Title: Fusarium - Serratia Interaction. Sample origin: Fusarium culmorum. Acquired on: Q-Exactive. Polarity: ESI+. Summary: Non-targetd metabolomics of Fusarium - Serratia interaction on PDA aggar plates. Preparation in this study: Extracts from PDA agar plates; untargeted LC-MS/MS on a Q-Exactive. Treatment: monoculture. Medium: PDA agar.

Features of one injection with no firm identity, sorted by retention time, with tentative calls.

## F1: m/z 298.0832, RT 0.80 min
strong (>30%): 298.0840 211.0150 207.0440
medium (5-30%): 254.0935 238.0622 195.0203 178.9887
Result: Mass differences fit CO2 to 254.0935, C2H4O2 to 238.0622. No formula scored well. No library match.

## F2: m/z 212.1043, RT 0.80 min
strong (>30%): 212.1036 [C9H14N3O3+ (precursor)] 195.0765 [C9H11N2O3+ (loss of NH3)]
medium (5-30%): 184.1083 [C8H14N3O2+ (loss of CO)] 166.0978 [C8H12N3O+ (loss of CH2O2)] 153.0659 [C7H9N2O2+ (loss of C2H5NO)] 125.0711 [C6H9N2O+ (loss of C3H5NO2)]
Result: Ion C9H14N3O3+, likely [M+H]+ of C9H13N3O3; structure open.

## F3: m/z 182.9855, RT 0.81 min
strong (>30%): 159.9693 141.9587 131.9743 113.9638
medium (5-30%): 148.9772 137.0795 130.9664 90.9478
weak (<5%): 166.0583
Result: Reads as inorganic or metal-containing ion.

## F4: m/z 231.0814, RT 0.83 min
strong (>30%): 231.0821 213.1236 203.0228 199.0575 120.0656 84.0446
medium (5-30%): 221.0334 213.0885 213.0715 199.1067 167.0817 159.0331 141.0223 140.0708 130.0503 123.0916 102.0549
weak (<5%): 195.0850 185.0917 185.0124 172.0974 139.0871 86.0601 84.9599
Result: Mass differences fit H2O to 213.0715. By mass alone: 167.0817 C8H11N2O2+, 140.0708 C7H10NO2+, 130.0503 C5H8NO3+, 123.0916 C7H11N2+, 120.0656 C4H10NO3+, 102.0549 C4H8NO2+, 84.0446 C4H6NO+. Commonly read as 84.0446 (glutamate or glutamine fragment), though other structures fit. No formula scored well. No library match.

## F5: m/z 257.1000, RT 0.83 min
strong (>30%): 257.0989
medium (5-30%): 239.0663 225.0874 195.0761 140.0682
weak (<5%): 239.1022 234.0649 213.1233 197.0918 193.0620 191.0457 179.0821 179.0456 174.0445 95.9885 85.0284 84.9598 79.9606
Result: Composition C10H18NaO6+; not identified further. Another ion of the same compound would help confirm this.

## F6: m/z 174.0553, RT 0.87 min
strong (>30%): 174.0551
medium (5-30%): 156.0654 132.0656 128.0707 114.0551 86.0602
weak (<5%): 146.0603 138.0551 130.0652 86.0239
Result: Ion C10H8NO2+, likely [M+H]+ of C10H7NO2; structure open.

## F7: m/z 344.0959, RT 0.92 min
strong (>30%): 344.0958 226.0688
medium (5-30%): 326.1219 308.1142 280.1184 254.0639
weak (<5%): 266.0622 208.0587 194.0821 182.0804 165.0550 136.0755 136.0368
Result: Candidate ion formulas, none certain: C12H19NNaO9+ (score 0.10, explains 56%). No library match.

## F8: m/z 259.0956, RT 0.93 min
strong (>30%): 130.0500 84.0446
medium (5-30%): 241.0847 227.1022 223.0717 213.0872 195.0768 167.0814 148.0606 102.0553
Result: Mass differences fit H2O to 241.0847. By mass alone: 102.0553 C4H8NO2+, 84.0446 C4H6NO+. Commonly read as 84.0446 (glutamate or glutamine fragment), though other structures fit. No formula scored well. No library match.

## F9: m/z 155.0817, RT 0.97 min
strong (>30%): 155.0815 [C7H11N2O2+ (precursor)]
medium (5-30%): 137.0710 [C7H9N2O+ (loss of H2O)] 137.0346 131.9744 127.0866 [C6H11N2O+ (loss of CO)] 127.0503 [C5H7N2O2+ (loss of C2H4)] 113.9638 95.0604 [C5H7N2+ (loss of C2H4O2)]
weak (<5%): 113.0346 [C4H5N2O2+ (loss of C3H6)] 109.1013 99.0918 [C5H11N2+ (loss of C2O2)] 95.0857 90.9476 84.0446 [C4H6NO+ (loss of C3H5NO)] 82.0654 [C5H8N+ (loss of C2H3NO2)]
Result: Likely Cyclo-prolylglycine, O=C1NCC(=O)N2CCCC12 or a close isomer (C7H10N2O2, [M+H]+).
Possible structures for C7H10N2O2 [M+H]+ (probability): Cyclo-prolylglycine, O=C1NCC(=O)N2CCCC12 81% | other 19%

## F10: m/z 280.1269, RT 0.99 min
strong (>30%): 280.1264 [C11H19N3NaO4+ (precursor)]
medium (5-30%): 262.1171 [C11H17N3NaO3+ (loss of H2O)] 236.1004 [C9H15N3NaO3+ (loss of C2H4O)] 221.0183 137.0682 [C5H10N2NaO+ (loss of C6H9NO3)] 104.1070 [C5H14NO+ (loss of C6H5N2NaO3)]
weak (<5%): 257.0428 230.1024 224.2749 218.0901 [C9H13N3NaO2+ (loss of C2H6O2)] 210.1163 203.8218 134.0323 [C4H5N3NaO+ (loss of C7H14O3)] 110.0216 [C3H5NNaO2+ (loss of C8H14N2O2)]
Result: Best ion formula, uncertain: C11H19N3NaO4+.
Possible structures for C11H19N3O4 [M+Na]+ (probability): CC(=O)NC(C(=O)N1CCCC1C(N)=O)C(C)O (in silico) 14% | other 86%

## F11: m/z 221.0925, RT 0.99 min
strong (>30%): 203.0815 [C11H11N2O2+ (loss of H2O)] 175.0866 [C10H11N2O+ (loss of CH2O2)] 158.0603 [C10H8NO+ (loss of CH5NO2)] 157.0761 [C10H9N2+ (loss of CH2O2 + H2O)] 130.0650 [C9H8N+ (loss of C2H5NO3)]
medium (5-30%): 221.0925 [C11H13N2O3+ (precursor)] 203.0234 132.0446 [C8H6NO+ (loss of C3H7NO2)] 90.9768
Result: Tentatively Oxindolylalanine, NC(CC1C(=O)Nc2ccccc21)C(=O)O (C11H12N2O3, [M+H]+).
Possible structures for C11H12N2O3 [M+H]+ (probability): Oxindolylalanine, NC(CC1C(=O)Nc2ccccc21)C(=O)O 62% | O=C(O)C1CC2c3ccccc3NOC2N1 4% | 2-(3-amino-2-oxo-3,4-dihydro-1H-quinolin-4-yl)acetic acid, NC1C(=O)Nc2ccccc2C1CC(=O)O 4% | O=C(O)C1CC2(O)c3ccccc3NC2N1 3% | other 27%

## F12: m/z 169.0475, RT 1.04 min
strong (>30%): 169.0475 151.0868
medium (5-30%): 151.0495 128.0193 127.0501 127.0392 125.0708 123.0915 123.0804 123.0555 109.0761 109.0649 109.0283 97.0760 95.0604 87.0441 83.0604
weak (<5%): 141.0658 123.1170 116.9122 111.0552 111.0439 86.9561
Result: Best ion formula, uncertain: C6H10NaO4+. This scan alone may not settle the call.

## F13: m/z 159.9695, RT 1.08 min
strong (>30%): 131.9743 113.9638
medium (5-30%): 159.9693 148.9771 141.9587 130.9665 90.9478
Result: Reads as inorganic or metal-containing ion.

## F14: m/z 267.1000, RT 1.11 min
strong (>30%): 267.0977 [C12H15N2O5+ (precursor)] 235.0716 [C11H11N2O4+ (loss of CH4O)] 84.0810 [C5H10N+ (loss of C7H5NO5)]
medium (5-30%): 248.9008 206.0689 192.9103 172.0970 130.0864 [C6H12NO2+ (loss of C6H3NO3)] 126.0913 [C7H12NO+ (loss of C5H3NO4)] 122.0713 96.0445 [C5H6NO+ (loss of C7H9NO4)]
Result: Best ion formula, uncertain: C12H15N2O5+.

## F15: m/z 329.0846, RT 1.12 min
strong (>30%): 329.0843 [C12H18NaO9+ (precursor)] 167.0316 [C6H8NaO4+ (loss of C6H10O5)]
medium (5-30%): 282.8846 264.8718 185.0421 [C6H10NaO5+ (loss of C6H8O4)] 118.0864
weak (<5%): 297.1062 226.8938 208.8847 130.9507
Result: Ion C12H18NaO9+, likely [M+Na]+ of C12H18O9; structure open. This scan alone may not settle the call.
Possible structures for C12H18O9 [M+Na]+ (probability): Penicitriketo, CC(=O)C1(O)C=C(OC2OC(CO)C(O)C(O)C2O)CO1 10% | CC1OC(CO)=C(OC2OC(CO)C(O)C(O)C2O)C1=O 6% | CC1=C(OC2OC(CO)C(O)C(O)C2O)C(=O)C(O)CO1 (in silico) 5% | other 79%

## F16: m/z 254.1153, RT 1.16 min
strong (>30%): 254.1145 [C11H16N3O4+ (precursor)]
medium (5-30%): 222.0884 [C10H12N3O3+ (loss of CH4O)] 204.0778 [C10H10N3O2+ (loss of CH6O2)] 195.1135 [C10H15N2O2+ (loss of CHNO2)] 194.0932 [C9H12N3O2+ (loss of C2H4O2)] 187.0506 [C10H7N2O2+ (loss of CH9NO2)] 176.0825 [C9H10N3O+ (loss of C2H6O3)] 150.0663 [C7H8N3O+ (loss of C4H8O3)]
weak (<5%): 251.0490 236.1049 194.1292 184.0731 165.9650 151.0748 [C9H11O2+ (loss of C2H5N3O2)] 104.9978
Result: Best ion formula, uncertain: C11H16N3O4+.
